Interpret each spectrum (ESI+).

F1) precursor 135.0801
strong (>30%): 107.085 [C8H11+ (loss of CO)]
medium (5-30%): 79.054 [C6H7+ (loss of C3H4O)] 91.054 [C7H7+ (loss of C2H4O)] 93.070 [C7H9+ (loss of C2H2O)] 105.070 [C8H9+ (loss of CH2O)] 135.080 [C9H11O+ precursor]
weak (<5%): 108.089
What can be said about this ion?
C9H11O+; most likely C9H10O as [M+H]+. No structure assigned. Likely class: Benzene and substituted derivatives. (p = 0.88). Retention time: 334 s.
Possible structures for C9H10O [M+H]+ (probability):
  0.15 3,4-Dimethylbenzaldehyde, Cc1ccc(C=O)cc1C
  0.07 2,4-Dimethylbenzaldehyde, Cc1ccc(C=O)c(C)c1
  0.04 3,5-Dimethylbenzaldehyde, Cc1cc(C)cc(C=O)c1
  0.74 something else

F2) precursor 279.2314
strong (>30%): 67.055 [C5H7+] 81.070 [C6H9+] 95.086 [C7H11+] 109.101 [C8H13+] 133.101 [C10H13+] 223.148 279.233 [C18H31O2+ precursor]
medium (5-30%): 80.948 85.101 [C6H13+] 93.070 [C7H9+]
Best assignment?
Ion formula C18H31O2+; adduct and structure open. Likely class: Fatty Acyls. (p = 1.00). Retention time: 304 s.

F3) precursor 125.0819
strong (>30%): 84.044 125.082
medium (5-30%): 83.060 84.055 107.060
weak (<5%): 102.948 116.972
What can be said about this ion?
Best ion formula, uncertain: C5H9N4+. Retention time: 705 s.

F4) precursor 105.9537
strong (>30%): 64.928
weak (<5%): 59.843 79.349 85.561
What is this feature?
Reads as inorganic or metal-containing ion. A better scan would help confirm this. (p = 0.78). Retention time: 445 s.

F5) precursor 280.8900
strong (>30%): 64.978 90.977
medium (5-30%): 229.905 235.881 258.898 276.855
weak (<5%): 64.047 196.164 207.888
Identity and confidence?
Reads as inorganic or metal-containing ion. (p = 0.80). Retention time: 713 s.

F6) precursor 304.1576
strong (>30%): 180.102 [C10H14NO2+]
medium (5-30%): 124.076 145.101 [C11H13+] 181.106 191.106 [C12H15O2+] 209.117 [C12H17O3+ (loss of C2H9NOS)] 227.126 287.130 [C14H23O4S+ (loss of NH3)]
weak (<5%): 121.101 [C9H13+] 138.092
Annotation?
Ion formula C14H26NO4S+; adduct and structure open. A better scan would help confirm this. (p = 0.92). Retention time: 194 s.

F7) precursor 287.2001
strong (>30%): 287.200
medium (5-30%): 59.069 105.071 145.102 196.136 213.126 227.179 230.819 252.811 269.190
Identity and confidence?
C19H27O2+; most likely C19H26O2 as [M+H]+. No structure assigned. Retention time: 207 s.

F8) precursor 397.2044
strong (>30%): 299.236 [C21H31O+ (loss of H2O4S)] 397.204 [C21H33O5S+ precursor]
medium (5-30%): 81.070 [C6H9+] 95.086 [C7H11+] 107.086 [C8H11+] 147.117 [C11H15+] 149.132 [C11H17+] 161.133 [C12H17+] 281.227 317.249
Identity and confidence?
C21H33O5S+; most likely C21H32O5S as [M+H]+. No structure assigned. Likely class: Steroids and steroid derivatives. (p = 0.85). Retention time: 242 s.
Possible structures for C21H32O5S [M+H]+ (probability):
  0.09 CC(=O)C1=CCC2C3CCC4CC(OS(=O)(=O)O)CCC4(C)C3CCC12C (in silico)
  0.03 CC(=O)C1CCC2C3CC=C4CCCC(OS(=O)(=O)O)C4(C)C3CCC12C
  0.88 something else

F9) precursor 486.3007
strong (>30%): 162.112 [C7H16NO3+] 486.301 [C27H45NNaO3S+ precursor]
medium (5-30%): 77.035 79.940 137.051 217.955 236.977 297.997
Which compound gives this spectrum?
C27H45NNaO3S+; most likely C27H45NO3S as [M+Na]+. No structure assigned. Likely class: Steroids and steroid derivatives. Another ion of the same compound would help confirm this. (p = 0.83). Retention time: 339 s.

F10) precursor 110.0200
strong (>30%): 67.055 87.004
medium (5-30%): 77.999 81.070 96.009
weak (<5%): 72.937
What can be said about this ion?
Unknown. Retention time: 405 s.

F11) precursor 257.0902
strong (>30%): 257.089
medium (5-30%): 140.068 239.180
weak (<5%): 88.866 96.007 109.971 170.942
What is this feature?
Ion formula C12H14N2NaO3+; adduct and structure open. Another ion of the same compound would help confirm this. Retention time: 173 s.

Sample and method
Sample origin: Rattus norvegicus
MS platform: Q Exactive
Preparation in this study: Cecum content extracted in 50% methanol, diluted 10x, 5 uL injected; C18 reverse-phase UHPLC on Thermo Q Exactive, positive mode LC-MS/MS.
Setting: site MI
Material: cecum
Extract: 50% MeOH
Method: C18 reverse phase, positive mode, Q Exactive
Data set: CMI - SEED - Cecum Metabolomics
Accession: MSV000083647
